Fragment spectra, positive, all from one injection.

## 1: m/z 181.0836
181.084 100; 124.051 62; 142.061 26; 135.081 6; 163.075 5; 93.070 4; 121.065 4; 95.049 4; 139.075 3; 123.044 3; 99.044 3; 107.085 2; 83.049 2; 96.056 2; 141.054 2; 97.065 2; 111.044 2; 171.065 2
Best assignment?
Assigned ions: 163.075 C10H11O2+, 135.081 C9H11O+. Ion formula probably C10H13O3+. RT 0.9 min.

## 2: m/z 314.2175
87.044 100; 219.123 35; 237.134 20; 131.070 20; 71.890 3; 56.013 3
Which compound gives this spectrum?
Low-mass fragments fit 87.044 C4H7O2+. No confident formula. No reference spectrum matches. RT 0.9 min.

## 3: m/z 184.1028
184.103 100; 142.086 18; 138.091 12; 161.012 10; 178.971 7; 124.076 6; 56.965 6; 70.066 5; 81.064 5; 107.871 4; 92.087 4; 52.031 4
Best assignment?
No confident formula. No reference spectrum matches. RT 0.9 min.

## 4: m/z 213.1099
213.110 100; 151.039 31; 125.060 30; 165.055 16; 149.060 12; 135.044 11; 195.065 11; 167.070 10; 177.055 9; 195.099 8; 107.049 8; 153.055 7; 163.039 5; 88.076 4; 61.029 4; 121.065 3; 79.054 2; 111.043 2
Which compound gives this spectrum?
Precursor loses H2O to 195.099. Ion formula probably C9H18NaO4+. This spectrum alone may not be enough to confirm it. RT 0.9 min.

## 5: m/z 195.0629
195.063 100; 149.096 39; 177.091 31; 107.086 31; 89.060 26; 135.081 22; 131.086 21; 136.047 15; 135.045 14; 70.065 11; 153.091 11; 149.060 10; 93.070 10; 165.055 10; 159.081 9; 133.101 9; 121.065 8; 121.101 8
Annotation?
Low-mass fragments fit 93.070 C7H9+, 89.060 C4H9O2+. No confident formula. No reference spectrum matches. RT 1.0 min.

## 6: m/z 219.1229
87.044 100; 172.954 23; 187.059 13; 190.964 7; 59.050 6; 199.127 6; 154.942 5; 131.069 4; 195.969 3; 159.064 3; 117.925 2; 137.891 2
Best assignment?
Low-mass fragments fit 87.044 C4H7O2+, 59.050 C3H7O+. Ranked ion formulas (unconfirmed): C10H19O5+ (34% of fragment height). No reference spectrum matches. RT 1.0 min.

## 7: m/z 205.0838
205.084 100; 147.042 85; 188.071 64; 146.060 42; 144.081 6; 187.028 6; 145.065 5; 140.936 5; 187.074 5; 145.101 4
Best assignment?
Ion formula probably C10H14NaO3+. This scan alone may not settle the call. RT 1.0 min.

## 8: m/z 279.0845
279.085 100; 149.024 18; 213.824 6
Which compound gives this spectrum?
Ion formula probably C12H16NaO6+. This scan alone may not settle the call. (p = 0.84). RT 1.0 min.

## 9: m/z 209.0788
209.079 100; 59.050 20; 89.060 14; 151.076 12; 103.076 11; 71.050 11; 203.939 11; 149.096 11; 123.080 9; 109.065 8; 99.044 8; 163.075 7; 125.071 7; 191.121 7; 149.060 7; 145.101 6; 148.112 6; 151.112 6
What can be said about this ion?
Low-mass fragments fit 103.076 C5H11O2+, 89.060 C4H9O2+, 59.050 C3H7O+. No confident formula. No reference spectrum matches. RT 1.0 min.

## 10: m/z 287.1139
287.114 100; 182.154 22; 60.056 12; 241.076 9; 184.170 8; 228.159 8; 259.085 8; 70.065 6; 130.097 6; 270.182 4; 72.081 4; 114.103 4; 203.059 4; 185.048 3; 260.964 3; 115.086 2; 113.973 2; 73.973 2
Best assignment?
Low-mass fragments fit 130.097 C5H12N3O+, 72.081 C4H10N+, 70.065 C4H8N+. No confident formula. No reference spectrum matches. RT 1.1 min.

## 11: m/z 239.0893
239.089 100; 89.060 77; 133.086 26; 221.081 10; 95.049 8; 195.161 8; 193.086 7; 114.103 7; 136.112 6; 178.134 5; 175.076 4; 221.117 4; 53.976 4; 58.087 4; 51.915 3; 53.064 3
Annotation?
C10H16NaO5+; most likely C10H16O5 as [M+Na]+. No structure assigned. This scan alone may not settle the call. (p = 0.87). RT 1.1 min.

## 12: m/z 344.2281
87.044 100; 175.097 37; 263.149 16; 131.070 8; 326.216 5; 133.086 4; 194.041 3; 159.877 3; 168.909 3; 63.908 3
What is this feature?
Tentatively heptaethylene glycol, OCCOCCOCCOCCOCCOCCOCCO (C14H30O8, [M+NH4]+). (p = 0.66). RT 1.1 min.
Structure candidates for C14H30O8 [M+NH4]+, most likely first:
  heptaethylene glycol, OCCOCCOCCOCCOCCOCCOCCO, p=0.66
  not listed, p=0.34

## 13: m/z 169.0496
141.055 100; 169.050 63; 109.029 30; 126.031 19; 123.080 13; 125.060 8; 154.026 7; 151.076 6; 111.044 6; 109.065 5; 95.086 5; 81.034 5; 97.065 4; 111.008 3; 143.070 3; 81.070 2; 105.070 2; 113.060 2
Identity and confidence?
Precursor loses CO to 141.055, C2H4O2 to 109.029. C8H9O4+; most likely C8H8O4 as [M+H]+. No structure assigned. (p = 0.82). RT 1.2 min.
Structure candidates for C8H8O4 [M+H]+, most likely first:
  2,6-Dimethoxyquinone, COC1=CC(=O)C=C(OC)C1=O, p=0.30
  2,5-Dimethoxy-1,4-benzoquinone, COC1=CC(=O)C(OC)=CC1=O, p=0.17
  4,5-dimethoxycyclohexa-3,5-diene-1,2-dione, COC1=CC(=O)C(=O)C=C1OC, p=0.09
  3,5-dimethoxycyclohexa-3,5-diene-1,2-dione, COC1=CC(=O)C(=O)C(OC)=C1, p=0.05
  not listed, p=0.39

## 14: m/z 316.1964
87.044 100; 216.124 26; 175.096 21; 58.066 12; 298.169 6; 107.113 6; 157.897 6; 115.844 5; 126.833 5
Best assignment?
Low-mass fragments fit 87.044 C4H7O2+, 58.066 C3H8N+. No confident formula. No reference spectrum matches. RT 1.2 min.

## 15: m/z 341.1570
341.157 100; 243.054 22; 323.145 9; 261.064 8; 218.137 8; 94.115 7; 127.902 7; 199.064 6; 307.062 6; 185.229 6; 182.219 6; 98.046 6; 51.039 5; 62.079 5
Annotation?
Ion formula probably C15H26NaO7+. This scan alone may not settle the call. RT 1.2 min.

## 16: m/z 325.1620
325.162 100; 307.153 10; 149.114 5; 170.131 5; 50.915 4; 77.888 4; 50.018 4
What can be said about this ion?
Precursor loses H2O to 307.153. Ion formula probably C15H26NaO6+. This scan alone may not settle the call. RT 1.2 min.

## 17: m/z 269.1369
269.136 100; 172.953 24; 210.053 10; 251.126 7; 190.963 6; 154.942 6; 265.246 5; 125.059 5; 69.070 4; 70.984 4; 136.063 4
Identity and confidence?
Precursor loses H2O to 251.126. Ion formula probably C12H22NaO5+. This scan alone may not settle the call. RT 1.3 min.

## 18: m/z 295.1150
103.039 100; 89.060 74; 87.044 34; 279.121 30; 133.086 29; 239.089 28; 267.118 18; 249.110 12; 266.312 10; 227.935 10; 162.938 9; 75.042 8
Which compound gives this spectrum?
Precursor loses CH2O2 to 249.110. Low-mass fragments fit 103.039 C4H7O3+, 89.060 C4H9O2+, 87.044 C4H7O2+. Ranked ion formulas (unconfirmed): C11H23N2O3S2+ (67% of fragment height). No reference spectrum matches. RT 1.3 min.

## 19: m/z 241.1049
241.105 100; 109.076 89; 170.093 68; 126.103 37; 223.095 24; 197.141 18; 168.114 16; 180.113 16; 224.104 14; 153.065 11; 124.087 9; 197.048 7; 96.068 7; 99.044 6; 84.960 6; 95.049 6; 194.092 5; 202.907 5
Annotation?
Precursor loses H2O to 223.095. Ion formula probably C10H18NaO5+. This scan alone may not settle the call. RT 1.3 min.

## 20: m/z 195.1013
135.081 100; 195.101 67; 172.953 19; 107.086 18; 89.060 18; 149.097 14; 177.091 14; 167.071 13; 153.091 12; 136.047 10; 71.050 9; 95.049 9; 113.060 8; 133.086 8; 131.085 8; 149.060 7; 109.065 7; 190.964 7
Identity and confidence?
Precursor loses H2O to 177.091, C2H4 to 167.071, CH2O2 to 149.097, C2H4O2 to 135.081. Ion formula probably C11H15O3+. This scan alone may not settle the call. (p = 0.89). RT 1.4 min.

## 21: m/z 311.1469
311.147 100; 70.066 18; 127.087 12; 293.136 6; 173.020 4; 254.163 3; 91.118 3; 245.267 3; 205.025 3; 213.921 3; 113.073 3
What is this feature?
Precursor loses H2O to 293.136. Low-mass fragments fit 127.087 C6H11N2O+, 70.066 C4H8N+. Ranked ion formulas (unconfirmed): C12H19N6O4+ (45% of fragment height). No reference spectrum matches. RT 1.4 min.

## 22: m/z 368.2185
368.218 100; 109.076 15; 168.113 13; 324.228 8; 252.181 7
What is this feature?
Fragment formulas: 324.228 C17H30N3O3+, 252.181 C11H26NO5+, 168.113 C8H14N3O+, 109.076 C6H9N2+. C18H30N3O5+; most likely C18H29N3O5 as [M+H]+. No structure assigned. (p = 0.77). RT 1.4 min.

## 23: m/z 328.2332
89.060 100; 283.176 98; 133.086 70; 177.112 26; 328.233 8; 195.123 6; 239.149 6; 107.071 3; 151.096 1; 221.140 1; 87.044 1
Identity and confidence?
Precursor loses C2H7N to 283.176. Fragments: 283.176 C12H27O7+, 177.112 C8H17O4+, 133.086 C6H13O3+, 89.060 C4H9O2+. Tentatively CCOCCOCCOCCOCCOCCOCCO (C14H30O7, [M+NH4]+). Likely class: Organooxygen compounds. (p = 0.63). RT 1.5 min.
Structure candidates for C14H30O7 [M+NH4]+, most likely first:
  CCOCCOCCOCCOCCOCCOCCO, p=0.63
  not listed, p=0.37

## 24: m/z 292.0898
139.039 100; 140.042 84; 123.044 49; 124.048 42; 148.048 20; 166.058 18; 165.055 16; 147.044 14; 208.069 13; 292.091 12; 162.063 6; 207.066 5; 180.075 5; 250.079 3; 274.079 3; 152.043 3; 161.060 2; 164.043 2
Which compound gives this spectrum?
[M+H]+ of C15H14O6, probably epicatechin, Oc1cc(O)c2c(c1)OC(c1ccc(O)c(O)c1)C(O)C2. What was isolated is the M+1 isotope of that ion. (p = 0.72). RT 1.5 min.

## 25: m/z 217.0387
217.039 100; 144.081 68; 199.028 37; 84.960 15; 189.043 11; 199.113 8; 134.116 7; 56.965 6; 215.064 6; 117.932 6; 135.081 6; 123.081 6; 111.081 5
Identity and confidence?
Precursor loses H2O to 199.028, CO to 189.043. No confident formula. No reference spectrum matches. RT 1.5 min.

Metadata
Organism: Homo sapiens
MS platform: Q Exactive
Run details: clinical group: Staphylococcus aureus device infection; method: C18 reverse phase, positive ESI, Q Exactive; time: day 7; treatment: bacteriophage therapy with antibiotics; material: saliva swab; extract: methanol-water (4:1)
Data set: Bacteriophage
